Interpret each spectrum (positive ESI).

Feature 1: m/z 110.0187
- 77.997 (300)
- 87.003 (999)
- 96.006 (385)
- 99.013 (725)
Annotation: Probably not a sample metabolite as such: magnesium adduct ion, MgC2H7O2Na+. A better scan would help confirm this. Confidence 0.80. Retention 7.0 min.

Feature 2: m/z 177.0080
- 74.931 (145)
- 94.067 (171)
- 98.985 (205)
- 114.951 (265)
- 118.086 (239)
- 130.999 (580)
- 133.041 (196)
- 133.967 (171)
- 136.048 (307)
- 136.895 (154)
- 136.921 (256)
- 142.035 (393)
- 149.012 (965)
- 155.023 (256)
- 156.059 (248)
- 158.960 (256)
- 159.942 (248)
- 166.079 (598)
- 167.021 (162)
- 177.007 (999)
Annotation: Neutral losses: CO to 149.012. Retention 4.3 min.

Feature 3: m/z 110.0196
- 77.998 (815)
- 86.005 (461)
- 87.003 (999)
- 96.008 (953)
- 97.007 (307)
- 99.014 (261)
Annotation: Probably not a sample metabolite as such: magnesium adduct ion, MgC2H7O2Na+. A better scan would help confirm this. Confidence 0.80. Retention 6.0 min.

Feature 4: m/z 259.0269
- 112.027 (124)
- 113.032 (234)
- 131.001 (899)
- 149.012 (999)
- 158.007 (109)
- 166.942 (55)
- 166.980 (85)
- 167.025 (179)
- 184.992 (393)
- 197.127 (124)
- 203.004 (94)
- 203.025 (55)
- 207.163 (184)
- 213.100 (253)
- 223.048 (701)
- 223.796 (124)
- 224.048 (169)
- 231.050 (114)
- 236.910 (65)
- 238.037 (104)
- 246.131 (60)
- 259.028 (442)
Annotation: Reads as metal adduct ion. Confidence 0.63. Retention 6.4 min.

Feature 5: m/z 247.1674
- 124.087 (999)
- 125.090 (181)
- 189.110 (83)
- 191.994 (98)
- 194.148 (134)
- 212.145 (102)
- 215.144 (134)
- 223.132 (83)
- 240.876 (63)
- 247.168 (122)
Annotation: Best ion formula, uncertain: C12H19N6+. Another ion of the same compound would help confirm this. Confidence 0.55. Retention 10.6 min.

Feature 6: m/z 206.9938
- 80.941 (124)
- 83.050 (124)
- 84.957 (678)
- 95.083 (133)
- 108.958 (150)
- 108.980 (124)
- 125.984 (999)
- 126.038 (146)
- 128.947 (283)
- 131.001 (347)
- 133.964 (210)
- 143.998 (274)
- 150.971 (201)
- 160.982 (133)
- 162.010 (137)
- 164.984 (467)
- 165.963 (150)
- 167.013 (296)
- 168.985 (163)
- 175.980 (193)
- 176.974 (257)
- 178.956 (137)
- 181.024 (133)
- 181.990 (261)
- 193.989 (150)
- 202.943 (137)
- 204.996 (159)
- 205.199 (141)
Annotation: Neutral losses: C2H2O to 164.984, C6H6 to 128.947. Retention 15.0 min.

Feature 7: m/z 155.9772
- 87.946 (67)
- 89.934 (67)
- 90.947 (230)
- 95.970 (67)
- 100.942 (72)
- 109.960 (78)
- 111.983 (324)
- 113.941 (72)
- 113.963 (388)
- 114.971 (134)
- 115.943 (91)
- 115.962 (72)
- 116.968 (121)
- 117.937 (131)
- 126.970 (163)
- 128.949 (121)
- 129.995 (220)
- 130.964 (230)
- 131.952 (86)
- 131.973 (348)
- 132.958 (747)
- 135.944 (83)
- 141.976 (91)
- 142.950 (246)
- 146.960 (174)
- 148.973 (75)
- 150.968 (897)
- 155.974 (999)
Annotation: Reads as inorganic or metal-containing ion. Confidence 0.80. Retention 15.0 min.

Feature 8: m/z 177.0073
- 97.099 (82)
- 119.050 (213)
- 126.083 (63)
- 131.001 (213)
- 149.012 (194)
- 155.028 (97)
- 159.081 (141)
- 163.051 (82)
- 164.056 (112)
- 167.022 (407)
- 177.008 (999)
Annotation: Neutral losses: CO to 149.012, CH2O2 to 131.001. Retention 5.4 min.

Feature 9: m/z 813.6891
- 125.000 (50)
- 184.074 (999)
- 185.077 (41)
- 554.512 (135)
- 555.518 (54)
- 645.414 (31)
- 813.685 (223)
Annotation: Main product ions: 184.074 C5H15NO4P+, 125.000 C2H6O4P+. Likely the lipid SM 42:2;O2 (C47H93N2O6P, [M+H]+). Confidence 0.74. Retention 9.3 min.

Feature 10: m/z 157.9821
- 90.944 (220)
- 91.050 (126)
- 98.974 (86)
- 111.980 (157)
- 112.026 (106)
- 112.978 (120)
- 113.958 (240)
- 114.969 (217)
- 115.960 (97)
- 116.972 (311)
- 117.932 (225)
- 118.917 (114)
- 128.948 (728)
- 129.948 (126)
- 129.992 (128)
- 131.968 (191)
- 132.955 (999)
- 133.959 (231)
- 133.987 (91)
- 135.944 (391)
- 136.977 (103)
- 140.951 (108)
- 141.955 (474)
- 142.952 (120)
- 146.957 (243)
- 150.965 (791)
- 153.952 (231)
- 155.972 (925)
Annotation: Reads as inorganic or metal-containing ion. A better scan would help confirm this. Confidence 0.78. Retention 15.0 min.

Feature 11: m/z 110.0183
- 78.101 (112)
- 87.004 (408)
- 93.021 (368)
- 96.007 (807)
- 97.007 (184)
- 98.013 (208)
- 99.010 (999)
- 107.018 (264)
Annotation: Probably not a sample metabolite as such: magnesium adduct ion, MgC2H7O2Na+. A better scan would help confirm this. Confidence 0.80. Retention 4.4 min.

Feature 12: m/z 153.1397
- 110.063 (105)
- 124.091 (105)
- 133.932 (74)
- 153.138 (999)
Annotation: Best ion formula, uncertain: C9H17N2+. A better scan would help confirm this. Retention 11.2 min.

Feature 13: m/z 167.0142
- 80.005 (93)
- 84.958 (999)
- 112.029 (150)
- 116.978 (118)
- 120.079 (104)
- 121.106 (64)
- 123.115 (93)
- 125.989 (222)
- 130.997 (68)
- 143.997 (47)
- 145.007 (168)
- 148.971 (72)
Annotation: Reads as inorganic or metal-containing ion. A better scan would help confirm this. Confidence 0.62. Retention 4.6 min.

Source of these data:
MS platform: maXis
Sample: method: reverse phase C18, ESI positive, maXis Impact HD; run type: blank
Data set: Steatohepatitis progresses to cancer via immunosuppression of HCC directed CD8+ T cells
